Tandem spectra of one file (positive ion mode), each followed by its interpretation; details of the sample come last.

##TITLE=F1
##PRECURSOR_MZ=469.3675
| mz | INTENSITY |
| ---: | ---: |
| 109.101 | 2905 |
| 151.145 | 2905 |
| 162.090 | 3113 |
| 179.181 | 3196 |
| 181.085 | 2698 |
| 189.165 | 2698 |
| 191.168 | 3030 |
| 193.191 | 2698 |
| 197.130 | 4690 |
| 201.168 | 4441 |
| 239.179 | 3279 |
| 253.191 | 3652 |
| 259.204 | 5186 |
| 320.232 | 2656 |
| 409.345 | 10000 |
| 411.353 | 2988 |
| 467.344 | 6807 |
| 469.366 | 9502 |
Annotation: Tentative composition C31H49O3+. Some main peaks are unassigned, so the spectrum may be mixed. tR 469 s.

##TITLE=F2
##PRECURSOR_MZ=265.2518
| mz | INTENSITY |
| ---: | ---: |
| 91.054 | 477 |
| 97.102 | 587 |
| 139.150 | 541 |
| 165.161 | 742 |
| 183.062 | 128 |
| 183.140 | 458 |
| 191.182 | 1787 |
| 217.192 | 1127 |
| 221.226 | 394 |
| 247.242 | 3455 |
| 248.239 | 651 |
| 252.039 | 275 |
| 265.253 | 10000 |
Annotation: Ion C18H33O+, likely [M+H]+ of C18H32O; structure open. tR 466 s.

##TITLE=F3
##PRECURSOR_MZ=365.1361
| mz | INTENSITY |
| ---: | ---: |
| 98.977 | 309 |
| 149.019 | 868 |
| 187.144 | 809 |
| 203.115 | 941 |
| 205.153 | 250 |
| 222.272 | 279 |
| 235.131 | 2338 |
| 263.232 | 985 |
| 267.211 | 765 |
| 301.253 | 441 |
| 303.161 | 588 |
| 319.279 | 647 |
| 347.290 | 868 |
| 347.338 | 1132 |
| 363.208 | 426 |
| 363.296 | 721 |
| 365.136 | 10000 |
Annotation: Tentative composition C20H22NaO5+. A better scan would help confirm this. tR 474 s.

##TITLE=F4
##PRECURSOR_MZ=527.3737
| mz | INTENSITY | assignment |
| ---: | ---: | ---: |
| 95.083 | 2993 |  |
| 151.111 | 3770 | C10H15O+ |
| 159.114 | 1571 |  |
| 175.147 | 4182 | C13H19+ |
| 187.147 | 4070 | C14H19+ |
| 189.161 | 1506 |  |
| 201.167 | 1843 |  |
| 215.178 | 1375 | C16H23+ |
| 270.228 | 2040 |  |
| 329.248 | 3862 | C22H33O2+ |
| 407.326 | 2983 |  |
| 408.342 | 1431 |  |
| 449.343 | 3948 | C31H45O2+ loss of C2H6O3 |
| 450.343 | 2040 |  |
| 467.353 | 10000 | C31H47O3+ loss of C2H4O2 |
| 468.353 | 5454 |  |
| 525.381 | 1263 |  |
| 527.372 | 1375 | C33H51O5+ (precursor) |
Annotation: Tentative composition C33H51O5+. A better scan would help confirm this. Estimated probability 0.87. tR 476 s.
Possible structures for C33H50O5 [M+H]+ (probability): COC(=O)C12CCC3(C)C(=CCC4C5(C)CCC(=O)C(C)(C)C5CCC43C)C1CC(C)(C)C(OC(C)=O)C2: 0.16; something else: 0.84

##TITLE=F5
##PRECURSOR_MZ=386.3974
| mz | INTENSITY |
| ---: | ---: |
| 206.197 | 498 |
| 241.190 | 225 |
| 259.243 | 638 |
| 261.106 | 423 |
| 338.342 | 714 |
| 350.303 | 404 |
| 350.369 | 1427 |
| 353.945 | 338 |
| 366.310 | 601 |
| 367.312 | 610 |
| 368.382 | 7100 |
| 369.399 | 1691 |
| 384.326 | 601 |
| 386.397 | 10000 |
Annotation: Tentative composition C24H52NO2+. tR 473 s.

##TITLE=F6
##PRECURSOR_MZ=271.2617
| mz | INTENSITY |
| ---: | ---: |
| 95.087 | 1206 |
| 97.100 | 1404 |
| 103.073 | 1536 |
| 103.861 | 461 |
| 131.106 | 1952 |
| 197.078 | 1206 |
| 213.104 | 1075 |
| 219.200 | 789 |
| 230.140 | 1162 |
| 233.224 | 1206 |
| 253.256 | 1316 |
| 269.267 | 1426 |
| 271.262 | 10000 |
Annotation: Ion C17H35O2+, likely [M+H]+ of C17H34O2; structure open. tR 474 s.

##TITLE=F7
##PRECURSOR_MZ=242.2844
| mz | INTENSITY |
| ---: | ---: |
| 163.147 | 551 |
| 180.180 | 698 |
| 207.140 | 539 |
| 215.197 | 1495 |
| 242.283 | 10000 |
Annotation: Tentative composition C16H36N+. tR 474 s.

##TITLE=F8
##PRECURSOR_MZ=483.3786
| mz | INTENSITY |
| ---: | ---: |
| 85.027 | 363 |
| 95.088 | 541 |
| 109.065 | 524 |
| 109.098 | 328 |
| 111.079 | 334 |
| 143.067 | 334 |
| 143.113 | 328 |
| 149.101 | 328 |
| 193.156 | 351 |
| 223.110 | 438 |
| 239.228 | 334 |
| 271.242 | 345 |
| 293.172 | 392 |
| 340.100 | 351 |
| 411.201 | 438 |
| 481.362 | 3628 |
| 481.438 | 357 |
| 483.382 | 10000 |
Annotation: Tentative composition C30H52NaO3+. A better scan would help confirm this. tR 470 s.

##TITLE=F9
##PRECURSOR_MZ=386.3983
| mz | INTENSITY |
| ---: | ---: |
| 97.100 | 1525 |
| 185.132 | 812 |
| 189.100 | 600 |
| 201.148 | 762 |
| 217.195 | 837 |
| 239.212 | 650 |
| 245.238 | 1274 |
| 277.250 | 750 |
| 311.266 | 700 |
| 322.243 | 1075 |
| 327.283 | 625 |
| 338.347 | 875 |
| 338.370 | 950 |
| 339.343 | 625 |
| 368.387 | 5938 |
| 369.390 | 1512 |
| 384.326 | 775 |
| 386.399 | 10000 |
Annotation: Tentative composition C24H52NO2+. tR 476 s.

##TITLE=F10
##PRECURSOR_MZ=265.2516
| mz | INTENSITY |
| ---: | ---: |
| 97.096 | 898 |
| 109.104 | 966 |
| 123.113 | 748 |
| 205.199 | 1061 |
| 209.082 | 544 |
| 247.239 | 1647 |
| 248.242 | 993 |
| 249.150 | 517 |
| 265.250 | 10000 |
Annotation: Tentative composition C18H33O+. tR 468 s.

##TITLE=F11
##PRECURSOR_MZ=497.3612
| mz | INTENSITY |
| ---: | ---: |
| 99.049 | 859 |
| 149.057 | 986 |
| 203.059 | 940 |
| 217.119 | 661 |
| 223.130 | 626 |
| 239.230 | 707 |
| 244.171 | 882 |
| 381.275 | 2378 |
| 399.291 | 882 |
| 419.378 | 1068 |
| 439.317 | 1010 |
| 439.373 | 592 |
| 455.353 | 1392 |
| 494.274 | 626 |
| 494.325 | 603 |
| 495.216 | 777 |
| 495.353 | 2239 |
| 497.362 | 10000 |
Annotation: The ion is C30H50NaO4+. A better scan would help confirm this. tR 476 s.

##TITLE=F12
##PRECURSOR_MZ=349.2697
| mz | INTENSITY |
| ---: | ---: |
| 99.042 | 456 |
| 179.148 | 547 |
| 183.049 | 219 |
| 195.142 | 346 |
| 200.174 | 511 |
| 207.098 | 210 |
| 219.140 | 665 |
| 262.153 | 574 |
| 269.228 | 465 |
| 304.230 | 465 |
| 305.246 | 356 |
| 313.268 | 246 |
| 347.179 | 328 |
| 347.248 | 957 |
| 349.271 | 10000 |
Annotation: Tentative composition C20H38NaO3+. This ion alone may not settle the call. tR 472 s.

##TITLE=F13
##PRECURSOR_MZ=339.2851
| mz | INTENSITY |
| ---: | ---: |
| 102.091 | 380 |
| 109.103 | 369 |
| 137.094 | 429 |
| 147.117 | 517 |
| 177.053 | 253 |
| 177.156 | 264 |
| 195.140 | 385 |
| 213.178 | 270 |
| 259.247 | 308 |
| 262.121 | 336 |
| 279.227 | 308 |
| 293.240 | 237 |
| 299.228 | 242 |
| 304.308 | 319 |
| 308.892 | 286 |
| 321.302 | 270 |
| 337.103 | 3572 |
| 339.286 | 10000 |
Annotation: The ion is C19H40NaO3+. This ion alone may not settle the call. tR 466 s.

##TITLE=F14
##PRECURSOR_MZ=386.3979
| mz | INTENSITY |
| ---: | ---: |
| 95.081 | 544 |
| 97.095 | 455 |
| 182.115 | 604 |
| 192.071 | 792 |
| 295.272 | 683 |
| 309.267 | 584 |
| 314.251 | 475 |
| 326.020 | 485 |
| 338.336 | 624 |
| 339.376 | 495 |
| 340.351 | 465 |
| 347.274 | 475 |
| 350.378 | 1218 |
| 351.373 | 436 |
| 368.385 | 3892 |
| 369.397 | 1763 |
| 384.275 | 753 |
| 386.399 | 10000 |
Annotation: Tentative composition C24H52NO2+. tR 472 s.

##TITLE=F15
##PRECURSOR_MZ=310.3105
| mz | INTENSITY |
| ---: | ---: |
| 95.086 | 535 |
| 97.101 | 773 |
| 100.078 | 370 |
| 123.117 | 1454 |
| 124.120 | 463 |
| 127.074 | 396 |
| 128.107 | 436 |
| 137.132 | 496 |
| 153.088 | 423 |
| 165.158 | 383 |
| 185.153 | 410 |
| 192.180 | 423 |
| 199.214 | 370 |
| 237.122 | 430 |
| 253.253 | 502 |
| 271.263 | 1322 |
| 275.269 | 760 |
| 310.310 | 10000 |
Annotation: Tentative composition C20H40NO+. tR 470 s.

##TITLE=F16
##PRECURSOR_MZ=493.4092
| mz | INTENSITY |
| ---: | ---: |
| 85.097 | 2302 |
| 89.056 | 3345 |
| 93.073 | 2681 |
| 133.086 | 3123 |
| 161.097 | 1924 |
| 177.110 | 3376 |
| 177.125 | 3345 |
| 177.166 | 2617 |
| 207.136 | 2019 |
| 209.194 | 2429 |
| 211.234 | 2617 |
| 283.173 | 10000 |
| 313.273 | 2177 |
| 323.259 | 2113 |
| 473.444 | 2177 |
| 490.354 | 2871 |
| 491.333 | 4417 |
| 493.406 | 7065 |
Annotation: Tentative composition C27H57O7+. Some main peaks are unassigned, so the spectrum may be mixed. tR 464 s.

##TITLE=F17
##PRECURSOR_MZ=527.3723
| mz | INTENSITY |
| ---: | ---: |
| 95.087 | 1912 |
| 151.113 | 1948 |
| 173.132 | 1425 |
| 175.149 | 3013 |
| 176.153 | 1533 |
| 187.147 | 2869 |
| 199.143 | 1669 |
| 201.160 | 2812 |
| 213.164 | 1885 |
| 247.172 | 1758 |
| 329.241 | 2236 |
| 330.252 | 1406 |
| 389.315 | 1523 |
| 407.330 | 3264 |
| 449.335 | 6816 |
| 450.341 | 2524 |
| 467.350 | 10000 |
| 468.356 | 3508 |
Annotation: Tentative composition C33H51O5+. A better scan would help confirm this. tR 477 s.

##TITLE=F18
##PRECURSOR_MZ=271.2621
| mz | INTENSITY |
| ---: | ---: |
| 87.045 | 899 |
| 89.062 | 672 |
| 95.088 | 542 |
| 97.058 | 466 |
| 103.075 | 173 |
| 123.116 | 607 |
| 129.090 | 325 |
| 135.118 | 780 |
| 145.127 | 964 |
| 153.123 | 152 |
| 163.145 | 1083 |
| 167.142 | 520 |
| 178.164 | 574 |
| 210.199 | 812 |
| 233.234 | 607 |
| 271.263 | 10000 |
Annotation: Ion C17H35O2+, likely [M+H]+ of C17H34O2; structure open. tR 470 s.

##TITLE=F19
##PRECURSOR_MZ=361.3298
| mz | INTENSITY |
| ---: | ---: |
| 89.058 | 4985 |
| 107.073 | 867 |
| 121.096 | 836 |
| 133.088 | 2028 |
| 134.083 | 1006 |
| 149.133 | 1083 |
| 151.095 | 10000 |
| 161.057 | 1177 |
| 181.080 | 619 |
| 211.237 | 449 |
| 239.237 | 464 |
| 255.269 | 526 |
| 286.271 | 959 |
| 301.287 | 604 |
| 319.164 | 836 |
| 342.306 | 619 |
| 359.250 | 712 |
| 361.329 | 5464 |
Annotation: The ion is C21H45O4+. A better scan would help confirm this. tR 465 s.

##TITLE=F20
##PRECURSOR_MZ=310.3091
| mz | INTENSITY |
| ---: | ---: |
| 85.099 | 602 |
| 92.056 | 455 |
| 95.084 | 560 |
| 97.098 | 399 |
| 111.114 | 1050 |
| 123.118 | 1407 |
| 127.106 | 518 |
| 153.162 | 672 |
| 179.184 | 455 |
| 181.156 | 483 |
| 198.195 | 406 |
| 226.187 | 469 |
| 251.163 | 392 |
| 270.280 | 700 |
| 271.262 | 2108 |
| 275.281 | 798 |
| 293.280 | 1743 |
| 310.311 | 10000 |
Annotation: Tentative composition C20H40NO+. tR 471 s.

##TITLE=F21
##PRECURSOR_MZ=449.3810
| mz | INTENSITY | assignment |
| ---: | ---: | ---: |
| 89.057 | 654 |  |
| 97.102 | 884 | C7H13+ |
| 109.099 | 743 |  |
| 133.086 | 3115 |  |
| 151.094 | 1333 |  |
| 155.175 | 654 |  |
| 175.074 | 628 |  |
| 177.114 | 1833 |  |
| 189.092 | 705 |  |
| 221.113 | 1038 |  |
| 239.147 | 10000 | C10H23O6+ |
| 260.203 | 743 |  |
| 280.243 | 743 |  |
| 335.269 | 692 |  |
| 403.280 | 923 |  |
| 411.273 | 718 |  |
| 447.307 | 1859 |  |
| 449.387 | 4783 | C25H53O6+ (precursor) |
Annotation: Ion C25H53O6+, likely [M+H]+ of C25H52O6; structure open. A better scan would help confirm this. Estimated probability 0.86. tR 463 s.
Possible structures for C25H52O6 [M+H]+ (probability): CCCCCCCCCCCCCCCOCCOCCOCCOCCOCCO: 0.31; CCCCCCCCOCCOCCOCCOCCOCCOCCCCCCC: 0.06; CCCCCCCCCCOCCOCCOCCOCCOCCOCCCCC: 0.05; something else: 0.58

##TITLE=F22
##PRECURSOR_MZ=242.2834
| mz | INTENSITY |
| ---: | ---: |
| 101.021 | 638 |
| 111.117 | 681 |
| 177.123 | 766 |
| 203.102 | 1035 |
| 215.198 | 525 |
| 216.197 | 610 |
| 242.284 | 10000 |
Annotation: Tentative composition C16H36N+. tR 476 s.

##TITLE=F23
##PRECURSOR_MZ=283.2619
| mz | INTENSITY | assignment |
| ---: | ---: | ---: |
| 97.098 | 1597 |  |
| 125.097 | 1150 |  |
| 129.090 | 1324 | C7H13O2+ |
| 135.119 | 1064 |  |
| 149.131 | 1104 |  |
| 157.123 | 1180 | C9H17O2+ |
| 163.149 | 1032 |  |
| 167.141 | 1962 |  |
| 171.137 | 1045 | C10H19O2+ |
| 181.156 | 1157 |  |
| 195.175 | 1259 | C13H23O+ loss of C5H12O |
| 213.182 | 1486 |  |
| 227.201 | 1052 | C14H27O2+ loss of C4H8 |
| 247.242 | 3569 | C18H31+ loss of 2 H2O |
| 248.244 | 1292 |  |
| 265.253 | 10000 | C18H33O+ loss of H2O |
| 266.255 | 2297 |  |
| 283.263 | 3545 | C18H35O2+ (precursor) |
Annotation: The ion is C18H35O2+. A better scan would help confirm this. Estimated probability 0.97. tR 468 s.

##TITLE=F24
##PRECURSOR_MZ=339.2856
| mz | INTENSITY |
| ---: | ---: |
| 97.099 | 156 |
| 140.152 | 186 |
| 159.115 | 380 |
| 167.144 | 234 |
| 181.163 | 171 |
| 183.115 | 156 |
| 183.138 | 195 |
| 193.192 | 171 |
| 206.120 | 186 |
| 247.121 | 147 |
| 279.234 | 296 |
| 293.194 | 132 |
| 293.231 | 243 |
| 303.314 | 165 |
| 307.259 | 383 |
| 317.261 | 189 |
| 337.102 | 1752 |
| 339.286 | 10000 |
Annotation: Tentative composition C21H39O3+. A better scan would help confirm this. tR 467 s.

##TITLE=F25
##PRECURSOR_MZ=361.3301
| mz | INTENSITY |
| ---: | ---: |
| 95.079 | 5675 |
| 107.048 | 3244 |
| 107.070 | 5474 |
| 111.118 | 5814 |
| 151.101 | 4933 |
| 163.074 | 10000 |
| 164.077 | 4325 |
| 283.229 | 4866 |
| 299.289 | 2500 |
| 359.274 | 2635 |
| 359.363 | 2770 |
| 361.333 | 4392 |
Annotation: The ion is C21H45O4+. A better scan would help confirm this. tR 468 s.

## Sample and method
Organism or sample type: Homo sapiens
Instrument: maXis
Preparation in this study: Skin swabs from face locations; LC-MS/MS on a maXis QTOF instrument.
This injection: treatment: Colgate facial cleanser; material: facial skin swab; time: day 1, 0 hours after first use
Project: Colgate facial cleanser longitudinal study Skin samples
Keywords: Facial cleanser, skin, temporal
MassIVE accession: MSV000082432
